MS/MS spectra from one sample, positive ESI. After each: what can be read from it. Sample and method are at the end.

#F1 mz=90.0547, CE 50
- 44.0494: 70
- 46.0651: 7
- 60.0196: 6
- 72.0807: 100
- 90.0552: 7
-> Likely formula C3H7NO2 ([M+H]+, ion C3H8NO2+). The spectrum may be mixed. Retention 261 s.

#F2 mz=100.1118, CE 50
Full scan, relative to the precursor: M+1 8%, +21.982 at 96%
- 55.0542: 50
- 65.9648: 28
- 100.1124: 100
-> The ion is C6H14N+. A better scan would help confirm this. Retention 261 s.
Annotated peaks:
  m/z 55.0542 C4H7+ (C2H7N lost)
  m/z 100.1124 C6H14N+ precursor

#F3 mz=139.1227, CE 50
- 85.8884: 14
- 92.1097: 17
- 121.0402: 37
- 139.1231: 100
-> The ion is C8H15N2+. A better scan would help confirm this. The spectrum may be mixed. Retention 261 s.

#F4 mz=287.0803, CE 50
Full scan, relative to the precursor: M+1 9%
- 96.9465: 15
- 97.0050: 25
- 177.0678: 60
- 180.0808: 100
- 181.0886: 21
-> Ion formula probably C9H21O6P2+. A better scan would help confirm this. Some main peaks are unassigned, so the spectrum may be mixed. Retention 262 s.

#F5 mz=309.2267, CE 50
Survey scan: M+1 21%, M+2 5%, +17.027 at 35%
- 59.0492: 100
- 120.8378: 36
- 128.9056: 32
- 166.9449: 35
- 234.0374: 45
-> The ion is C15H33O6+. A better scan would help confirm this. Some main peaks are unassigned, so the spectrum may be mixed. Retention 262 s.

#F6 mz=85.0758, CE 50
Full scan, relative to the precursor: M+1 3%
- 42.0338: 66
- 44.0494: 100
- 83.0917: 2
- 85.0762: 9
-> Ion formula probably C4H9N2+. Retention 263 s.
Annotated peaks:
  m/z 42.0338 C2H4N+ (C2H5N lost)
  m/z 44.0494 C2H6N+ (C2H3N lost)
  m/z 85.0762 C4H9N2+ precursor

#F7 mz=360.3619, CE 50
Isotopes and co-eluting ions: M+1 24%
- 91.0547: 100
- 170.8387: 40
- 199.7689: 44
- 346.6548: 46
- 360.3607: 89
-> Ion formula probably C25H46N+. Retention 263 s.

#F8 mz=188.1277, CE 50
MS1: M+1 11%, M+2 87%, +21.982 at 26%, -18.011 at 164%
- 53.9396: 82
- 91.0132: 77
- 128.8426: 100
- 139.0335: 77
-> Ion formula probably C9H18NO3+. A better scan would help confirm this. Some main peaks are unassigned, so the spectrum may be mixed. Retention 263 s.

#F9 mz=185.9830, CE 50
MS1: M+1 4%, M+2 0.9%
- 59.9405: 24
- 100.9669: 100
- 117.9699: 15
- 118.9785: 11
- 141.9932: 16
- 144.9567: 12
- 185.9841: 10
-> Reads as inorganic or metal-containing ion. Retention 264 s.

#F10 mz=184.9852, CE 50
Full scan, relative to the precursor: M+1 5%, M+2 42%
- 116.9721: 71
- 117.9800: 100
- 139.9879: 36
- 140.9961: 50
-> Reads as inorganic or metal-containing ion. Retention 264 s.

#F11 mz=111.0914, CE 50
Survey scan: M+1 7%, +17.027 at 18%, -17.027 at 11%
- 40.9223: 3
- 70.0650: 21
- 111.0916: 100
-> The ion is C6H11N2+. A better scan would help confirm this. Retention 265 s.
Annotated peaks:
  m/z 70.0650 C4H8N+ (C2H3N lost)
  m/z 111.0916 C6H11N2+ precursor

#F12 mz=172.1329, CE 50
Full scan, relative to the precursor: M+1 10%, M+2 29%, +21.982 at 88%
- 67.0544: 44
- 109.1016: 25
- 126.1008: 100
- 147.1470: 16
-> The ion is C9H18NO2+. Some main peaks are unassigned, so the spectrum may be mixed. Retention 265 s.

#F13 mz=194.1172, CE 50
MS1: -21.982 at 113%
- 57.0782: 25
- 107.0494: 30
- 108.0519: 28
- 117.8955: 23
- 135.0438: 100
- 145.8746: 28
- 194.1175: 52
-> Neutral losses: C3H9N to 135.0438. No confident formula. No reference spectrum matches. Retention 265 s.

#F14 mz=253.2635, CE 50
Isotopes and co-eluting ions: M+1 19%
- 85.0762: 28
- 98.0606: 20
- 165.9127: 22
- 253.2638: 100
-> The ion is C16H33N2+. A better scan would help confirm this. Retention 265 s.

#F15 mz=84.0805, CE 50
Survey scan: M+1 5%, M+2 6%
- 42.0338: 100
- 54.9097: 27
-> The ion is C5H10N+. A better scan would help confirm this. Retention 266 s.
Annotated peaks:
  m/z 42.0338 C2H4N+ (C3H6 lost)

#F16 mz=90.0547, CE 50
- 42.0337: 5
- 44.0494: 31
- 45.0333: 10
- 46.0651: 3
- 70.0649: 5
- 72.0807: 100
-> The ion is C3H8NO2+. The spectrum may be mixed. Retention 266 s.

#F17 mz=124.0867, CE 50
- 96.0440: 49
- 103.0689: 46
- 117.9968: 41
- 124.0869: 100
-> Ion formula probably C6H10N3+. Another ion of the same compound would help confirm this. The spectrum may be mixed. Retention 266 s.

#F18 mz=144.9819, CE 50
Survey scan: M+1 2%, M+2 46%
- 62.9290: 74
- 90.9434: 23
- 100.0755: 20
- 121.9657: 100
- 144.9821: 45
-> Reads as inorganic or metal-containing ion. Retention 266 s.

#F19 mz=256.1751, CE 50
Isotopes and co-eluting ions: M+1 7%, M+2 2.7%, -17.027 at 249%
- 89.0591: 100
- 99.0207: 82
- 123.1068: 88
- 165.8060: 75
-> The ion is C10H26NO6+. Another ion of the same compound would help confirm this. Retention 267 s.

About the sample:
MS platform: Thermo Orbitrap Exploris 240
This injection: run type: blank
Title: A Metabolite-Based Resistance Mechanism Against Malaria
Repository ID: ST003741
